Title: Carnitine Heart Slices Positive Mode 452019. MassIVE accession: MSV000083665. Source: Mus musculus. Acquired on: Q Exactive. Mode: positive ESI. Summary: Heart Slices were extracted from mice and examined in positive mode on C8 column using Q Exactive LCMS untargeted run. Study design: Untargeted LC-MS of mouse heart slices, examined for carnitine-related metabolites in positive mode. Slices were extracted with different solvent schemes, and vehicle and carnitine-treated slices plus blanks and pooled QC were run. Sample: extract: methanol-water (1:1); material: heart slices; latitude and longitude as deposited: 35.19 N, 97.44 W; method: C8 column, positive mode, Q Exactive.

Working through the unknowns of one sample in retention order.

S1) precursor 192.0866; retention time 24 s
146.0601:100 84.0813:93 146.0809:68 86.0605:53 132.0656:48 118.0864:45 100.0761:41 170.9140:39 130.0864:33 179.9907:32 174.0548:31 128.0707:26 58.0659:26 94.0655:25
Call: Likely formula C7H13NO5 ([M+H]+, ion C7H14NO5+). Confidence 0.72.
Annotated peaks: 146.0809 C6H12NO3+ (CH2O2 lost) | 132.0656 C5H10NO3+ (C2H4O2 lost) | 130.0864 C6H12NO2+ (CH2O3 lost) | 128.0707 C6H10NO2+ (CH2O2 + H2O lost) | 118.0864 C5H12NO2+ (C2H2O3 lost) | 100.0761 C5H10NO+ (C2H4O4 lost) | 94.0655 C6H8N+ (CH6O5 lost) | 86.0605 C4H8NO+ | 84.0813 C5H10N+ | 58.0659 C3H8N+

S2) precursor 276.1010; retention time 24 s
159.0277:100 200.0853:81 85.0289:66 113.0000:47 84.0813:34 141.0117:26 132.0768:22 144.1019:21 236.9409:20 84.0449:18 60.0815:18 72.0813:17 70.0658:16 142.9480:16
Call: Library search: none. Formula candidates: C10H18N3O4S+, score 0.40. By mass alone: 85.0289 C4H5O2+, 84.0813 C5H10N+, 84.0449 C4H6NO+, 72.0813 C4H10N+, 70.0658 C4H8N+, 60.0815 C3H10N+. Possible markers: 85.0289 (the acylcarnitine marker), 84.0813 (lysine or pipecolate immonium), 84.0449 (glutamate or glutamine fragment).

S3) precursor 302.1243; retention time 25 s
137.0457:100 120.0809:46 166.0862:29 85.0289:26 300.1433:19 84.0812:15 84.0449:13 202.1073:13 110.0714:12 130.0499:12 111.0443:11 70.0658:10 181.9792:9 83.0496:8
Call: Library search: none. Formula candidates: C14H16N5O3+, score 0.48; C14H24NO2S2+, score 0.13. By mass alone: 130.0499 C5H8NO3+, 120.0809 C8H10N+, 110.0714 C5H8N3+, 85.0289 C4H5O2+, 84.0812 C5H10N+, 84.0449 C4H6NO+, 83.0496 C5H7O+, 70.0658 C4H8N+. Possible markers: 120.0809 (phenylalanine immonium).

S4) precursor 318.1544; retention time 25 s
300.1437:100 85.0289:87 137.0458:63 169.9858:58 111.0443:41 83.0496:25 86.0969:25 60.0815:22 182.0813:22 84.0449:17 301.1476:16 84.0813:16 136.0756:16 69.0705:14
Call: Best ion formula, uncertain: C14H24NO7+. Confidence 0.69.
Annotated peaks: 300.1437 C14H22NO6+ (H2O lost) | 182.0813 C9H12NO3+ | 137.0458 C4H9O5+ | 136.0756 C8H10NO+ | 111.0443 C6H7O2+ | 86.0969 C5H12N+ | 85.0289 C4H5O2+ | 84.0813 C5H10N+ | 84.0449 C4H6NO+ | 83.0496 C5H7O+ | 69.0705 C5H9+ | 60.0815 C3H10N+

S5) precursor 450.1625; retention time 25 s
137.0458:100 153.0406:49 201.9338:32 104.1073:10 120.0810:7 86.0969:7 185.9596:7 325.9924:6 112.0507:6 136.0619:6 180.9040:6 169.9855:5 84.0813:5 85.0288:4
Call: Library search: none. Formula: undetermined. By mass alone: 120.0810 C8H10N+, 112.0507 C4H6N3O+, 104.1073 C5H14NO+, 86.0969 C5H12N+, 84.0813 C5H10N+.

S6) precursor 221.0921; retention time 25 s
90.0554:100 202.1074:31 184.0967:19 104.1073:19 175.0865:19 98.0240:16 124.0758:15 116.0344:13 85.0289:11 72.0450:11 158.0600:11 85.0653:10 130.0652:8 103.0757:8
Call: Best ion formula, uncertain: C11H13N2O3+. Confidence 0.69.
Chance of each structure for C11H12N2O3 [M+H]+: 15% Oxindolylalanine, NC(CC1C(=O)Nc2ccccc21)C(=O)O | 85% not listed
Annotated peaks: 175.0865 C10H11N2O+ (CH2O2 lost) | 158.0600 C10H8NO+ (CH5NO2 lost) | 130.0652 C9H8N+ (C2H5NO3 lost) | 124.0758 C7H10NO+ (C4H3NO2 lost) | 116.0344 C4H6NO3+ | 98.0240 C4H4NO2+ | 90.0554 C3H8NO2+ | 85.0653 C5H9O+ | 85.0289 C4H5O2+ | 72.0450 C3H6NO+

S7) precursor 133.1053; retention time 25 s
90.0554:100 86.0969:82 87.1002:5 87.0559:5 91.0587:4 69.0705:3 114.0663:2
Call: Likely formula C6H13NO2 ([M+H]+, ion C6H14NO2+). The selected precursor is its M+1 isotope peak. Confidence 0.90.

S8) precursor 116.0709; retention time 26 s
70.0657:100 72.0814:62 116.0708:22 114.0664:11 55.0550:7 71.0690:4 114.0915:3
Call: Tentatively Proline, O=C(O)C1CCCN1 (C5H9NO2, [M+H]+). Confidence 0.68.
Chance of each structure for C5H9NO2 [M+H]+: 68% Proline, O=C(O)C1CCCN1 | 4% 2-imino-3-methylbutanoic acid, CC(C)C(=N)C(=O)O | 3% 2-(prop-1-enylamino)acetic acid, CC=CNCC(=O)O | 25% not listed
Annotated peaks: 72.0814 C4H10N+ (CO2 lost) | 70.0657 C4H8N+ (CH2O2 lost) | 55.0550 C4H7+ (CH3NO2 lost)
